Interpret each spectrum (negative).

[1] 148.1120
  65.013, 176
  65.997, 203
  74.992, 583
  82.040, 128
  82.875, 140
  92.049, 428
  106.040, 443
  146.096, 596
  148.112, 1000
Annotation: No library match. No confident formula. Losses from the precursor: C4H8 to 92.049. Small ions: 146.096 C10H12N-, 92.049 C6H6N-. Eluted at 9.2 min. Energy setting: 35.

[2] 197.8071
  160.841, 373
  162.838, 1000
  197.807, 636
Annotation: Likely inorganic or metal-containing ion. Eluted at 9.5 min. Energy setting: 35.

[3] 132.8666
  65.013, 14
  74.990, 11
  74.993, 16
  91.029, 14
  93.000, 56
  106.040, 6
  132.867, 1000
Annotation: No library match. No confident formula. Eluted at 9.5 min. Energy setting: 35.

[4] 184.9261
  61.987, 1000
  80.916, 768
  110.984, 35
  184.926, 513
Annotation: Likely inorganic or metal-containing ion. Eluted at 9.6 min. Energy setting: 35.

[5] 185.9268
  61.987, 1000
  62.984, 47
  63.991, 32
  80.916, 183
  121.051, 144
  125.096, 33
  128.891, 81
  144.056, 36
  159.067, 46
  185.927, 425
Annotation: Likely inorganic or metal-containing ion. Eluted at 9.6 min. Energy setting: 35.

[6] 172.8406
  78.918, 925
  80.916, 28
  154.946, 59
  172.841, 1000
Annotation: Likely inorganic or metal-containing ion. Eluted at 9.7 min. Energy setting: 35.

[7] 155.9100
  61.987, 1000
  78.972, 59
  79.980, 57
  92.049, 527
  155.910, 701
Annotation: Likely inorganic or metal-containing ion. Eluted at 9.7 min. Energy setting: 35.

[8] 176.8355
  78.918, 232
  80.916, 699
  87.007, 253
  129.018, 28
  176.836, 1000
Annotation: Likely inorganic or metal-containing ion. Eluted at 9.7 min. Energy setting: 35.

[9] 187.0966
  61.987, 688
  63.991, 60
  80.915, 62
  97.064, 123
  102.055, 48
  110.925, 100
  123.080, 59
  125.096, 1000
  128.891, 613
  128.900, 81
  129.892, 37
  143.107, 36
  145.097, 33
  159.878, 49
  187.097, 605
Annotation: Ion formula probably C9H15O4-. This scan alone may not settle the call. Eluted at 9.7 min. Energy setting: 35.

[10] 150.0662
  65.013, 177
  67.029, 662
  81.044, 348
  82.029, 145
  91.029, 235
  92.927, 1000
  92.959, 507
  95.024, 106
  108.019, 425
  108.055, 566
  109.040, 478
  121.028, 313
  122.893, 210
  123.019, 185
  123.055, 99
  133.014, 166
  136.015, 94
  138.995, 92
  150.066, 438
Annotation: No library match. No confident formula. Losses from the precursor: C2H2O to 108.055, C3H6 to 108.019. Small ions: 123.055 C6H7N2O-, 109.040 C5H5N2O-, 108.055 C5H6N3-, 108.019 C4H2N3O-, 95.024 C4H3N2O-, 91.029 C5H3N2-, 82.029 C4H4NO-, 81.044 C4H5N2-. Eluted at 9.8 min. Energy setting: 35.

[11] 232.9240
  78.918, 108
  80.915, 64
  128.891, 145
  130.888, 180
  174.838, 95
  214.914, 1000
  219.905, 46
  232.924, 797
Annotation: Likely inorganic or metal-containing ion. Eluted at 9.9 min. Energy setting: 35.

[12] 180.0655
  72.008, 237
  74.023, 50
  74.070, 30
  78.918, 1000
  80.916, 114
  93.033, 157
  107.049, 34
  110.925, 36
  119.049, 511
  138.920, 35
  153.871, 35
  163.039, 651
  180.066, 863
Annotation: Tentatively Tyrosine, NC(Cc1ccc(O)cc1)C(=O)O (C9H11NO3, [M-H]-). Class: Carboxylic acids and derivatives. Eluted at 10.1 min. Energy setting: 35.
Annotated peaks: 72.008 C2H2NO2- loss of C7H8O; 74.023 C2H4NO2- loss of C7H6O; 93.033 C6H5O- loss of C3H5NO2; 119.049 C8H7O- loss of CH3NO2; 163.039 C9H7O3- loss of NH3; 180.066 C9H10NO3- precursor
Possible structures for C9H11NO3 [M-H]- (probability): 0.59 Tyrosine, NC(Cc1ccc(O)cc1)C(=O)O; 0.41 something else

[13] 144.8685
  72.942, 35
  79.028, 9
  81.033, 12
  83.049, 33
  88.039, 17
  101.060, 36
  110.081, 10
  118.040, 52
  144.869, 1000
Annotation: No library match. No confident formula. Eluted at 10.1 min. Energy setting: 35.

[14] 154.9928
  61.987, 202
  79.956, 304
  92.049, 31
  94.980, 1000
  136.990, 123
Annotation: Likely inorganic or metal-containing ion. The spectrum may be mixed. Eluted at 10.2 min. Energy setting: 35.

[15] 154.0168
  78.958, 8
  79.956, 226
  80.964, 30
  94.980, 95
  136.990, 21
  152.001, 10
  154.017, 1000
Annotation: Likely inorganic or metal-containing ion. Eluted at 10.2 min. Energy setting: 35.

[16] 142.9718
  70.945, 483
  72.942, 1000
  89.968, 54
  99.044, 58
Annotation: Likely inorganic or metal-containing ion. Eluted at 10.4 min. Energy setting: 35.

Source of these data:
Instrument: Q Exactive
Preparation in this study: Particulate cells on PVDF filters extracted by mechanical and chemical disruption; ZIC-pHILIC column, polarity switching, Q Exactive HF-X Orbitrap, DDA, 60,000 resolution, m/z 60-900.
Method: HILIC negative mode DDA
Latitude and longitude as deposited: 48.15 N, 123.01 W
Dose: 90 nM
Time: 48 hours
Treatment: 13C7,15N-labelled homarine
Setting: Puget Sound seawater, 8 m depth, summer
Material: marine particulate matter on filter
Dataset: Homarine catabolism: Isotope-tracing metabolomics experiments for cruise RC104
